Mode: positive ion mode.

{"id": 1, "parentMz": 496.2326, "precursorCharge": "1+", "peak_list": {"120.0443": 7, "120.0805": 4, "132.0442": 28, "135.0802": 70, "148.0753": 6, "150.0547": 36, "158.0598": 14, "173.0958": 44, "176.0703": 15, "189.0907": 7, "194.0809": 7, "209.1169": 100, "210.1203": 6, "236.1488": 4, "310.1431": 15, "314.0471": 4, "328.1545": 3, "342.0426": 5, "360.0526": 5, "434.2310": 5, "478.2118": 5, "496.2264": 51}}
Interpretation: Formula candidates: C28H34NO7+, score 0.65. Under C28H34NO7+: peaks explained: 434.2310 C27H32NO4+, 310.1431 C19H20NO3+, 209.1169 C12H17O3+, 194.0809 C10H12NO3+, 189.0907 C12H13O2+, 176.0703 C10H10NO2+, 173.0958 C12H13O+, 158.0598 C10H8NO+, 150.0547 C8H8NO2+, 148.0753 C9H10NO+, 135.0802 C9H11O+, 132.0442 C8H6NO+, 120.0443 C7H6NO+. RT = 326 s

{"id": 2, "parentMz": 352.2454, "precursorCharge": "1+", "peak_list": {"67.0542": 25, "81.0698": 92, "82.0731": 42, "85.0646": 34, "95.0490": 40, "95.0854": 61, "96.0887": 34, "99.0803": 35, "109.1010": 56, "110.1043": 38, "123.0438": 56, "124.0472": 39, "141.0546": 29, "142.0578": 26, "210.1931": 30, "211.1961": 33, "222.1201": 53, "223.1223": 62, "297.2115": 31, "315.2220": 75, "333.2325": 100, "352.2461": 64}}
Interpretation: Tentative composition C20H34NO4+. RT = 335 s

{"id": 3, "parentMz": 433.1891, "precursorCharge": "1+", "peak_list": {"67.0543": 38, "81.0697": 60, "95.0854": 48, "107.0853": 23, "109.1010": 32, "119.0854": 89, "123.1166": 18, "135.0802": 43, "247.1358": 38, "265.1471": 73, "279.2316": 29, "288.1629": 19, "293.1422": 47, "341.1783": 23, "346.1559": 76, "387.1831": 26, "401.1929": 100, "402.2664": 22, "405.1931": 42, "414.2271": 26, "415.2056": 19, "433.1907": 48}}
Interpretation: Losses from the precursor: CH2O2 to 387.1831. By mass alone: 135.0802 C9H11O+, 123.1166 C9H15+, 119.0854 C9H11+, 109.1010 C8H13+, 107.0853 C8H11+, 95.0854 C7H11+, 81.0697 C6H9+, 67.0543 C5H7+. RT = 336 s

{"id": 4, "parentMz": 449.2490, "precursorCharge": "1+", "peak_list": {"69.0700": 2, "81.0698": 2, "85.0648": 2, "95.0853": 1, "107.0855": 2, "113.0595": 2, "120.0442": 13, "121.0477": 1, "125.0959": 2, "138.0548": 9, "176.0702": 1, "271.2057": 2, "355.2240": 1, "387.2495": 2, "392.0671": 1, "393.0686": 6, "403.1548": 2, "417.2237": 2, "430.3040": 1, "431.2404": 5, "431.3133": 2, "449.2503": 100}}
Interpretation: Losses from the precursor: CH4O to 417.2237. By mass alone: 138.0548 C7H8NO2+, 125.0959 C8H13O+, 113.0595 C6H9O2+, 107.0855 C8H11+, 95.0853 C7H11+, 85.0648 C5H9O+, 81.0698 C6H9+, 69.0700 C5H9+. RT = 336 s

{"id": 5, "parentMz": 370.2368, "precursorCharge": "1+", "peak_list": {"95.0854": [2, "C7H11+"], "97.1010": [3, "C7H13+"], "107.0854": 2, "109.1010": [4, "C8H13+"], "121.1010": 2, "129.0544": 2, "147.0649": 2, "150.0546": [3, "C8H8NO2+"], "163.0363": 1, "176.0702": 2, "184.0756": 2, "188.0703": [3, "C11H10NO2+ (loss of C12H22O)"], "202.0859": [19, "C12H12NO2+ (loss of C11H20O)"], "203.0897": 1, "244.1325": 2, "268.2630": 46, "334.2152": [3, "C23H28NO+ (loss of 2 H2O)"], "351.2145": 2, "352.2262": [43, "C23H30NO2+ (loss of H2O)"], "353.2301": 6, "370.2368": [100, "C23H32NO3+ precursor"]}}
Interpretation: Ion formula C23H32NO3+; adduct and structure open. RT = 348 s

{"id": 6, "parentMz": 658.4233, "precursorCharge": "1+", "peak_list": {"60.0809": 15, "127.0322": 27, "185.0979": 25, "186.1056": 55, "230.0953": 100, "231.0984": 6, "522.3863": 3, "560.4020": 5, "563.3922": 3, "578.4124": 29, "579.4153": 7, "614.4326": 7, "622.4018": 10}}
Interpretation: Losses from the precursor: 2 H2O to 622.4018. By mass alone: 60.0809 C3H10N+. RT = 358 s

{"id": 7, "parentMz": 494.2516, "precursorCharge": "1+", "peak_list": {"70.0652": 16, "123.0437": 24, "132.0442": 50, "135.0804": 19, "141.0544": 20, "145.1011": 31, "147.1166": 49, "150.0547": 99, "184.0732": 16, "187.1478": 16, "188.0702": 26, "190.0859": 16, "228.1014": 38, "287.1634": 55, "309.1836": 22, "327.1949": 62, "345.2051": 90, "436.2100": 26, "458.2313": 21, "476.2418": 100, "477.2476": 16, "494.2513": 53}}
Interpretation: Losses from the precursor: H2O to 476.2418, 2 H2O to 458.2313. Formula candidates: C29H36NO6+, score 0.72; C27H37NNaO6+, score 0.20. Under C29H36NO6+: peaks explained: 476.2418 C29H34NO5+, 458.2313 C29H32NO4+, 436.2100 C26H30NO5+, 345.2051 C21H29O4+, 327.1949 C21H27O3+, 309.1836 C21H25O2+, 287.1634 C18H23O3+, 228.1014 C14H14NO2+, 190.0859 C11H12NO2+, 188.0702 C11H10NO2+, 187.1478 C14H19+, 150.0547 C8H8NO2+, 147.1166 C11H15+, 145.1011 C11H13+, 141.0544 C7H9O3+, 135.0804 C9H11O+, 132.0442 C8H6NO+, 123.0437 C7H7O2+, 70.0652 C4H8N+. RT = 368 s

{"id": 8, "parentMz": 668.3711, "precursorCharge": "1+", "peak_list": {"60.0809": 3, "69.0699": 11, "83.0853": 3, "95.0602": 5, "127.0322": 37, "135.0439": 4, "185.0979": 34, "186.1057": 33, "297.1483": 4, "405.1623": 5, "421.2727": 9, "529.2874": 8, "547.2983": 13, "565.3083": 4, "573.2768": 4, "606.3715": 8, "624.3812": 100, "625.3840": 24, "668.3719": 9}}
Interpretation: Losses from the precursor: CO2 to 624.3812. By mass alone: 95.0602 C5H7N2+, 69.0699 C5H9+. RT = 378 s

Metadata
Organism: Alternaria
MS platform: Q Exactive
Preparation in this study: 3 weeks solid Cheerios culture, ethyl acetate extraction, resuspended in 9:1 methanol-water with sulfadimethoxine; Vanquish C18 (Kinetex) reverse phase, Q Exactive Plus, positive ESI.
Time: 3 weeks
Material: fungal culture extract
Extract: ethyl acetate
Method: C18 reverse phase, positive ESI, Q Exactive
Project: Chemical and Genetic Fungal Diversity
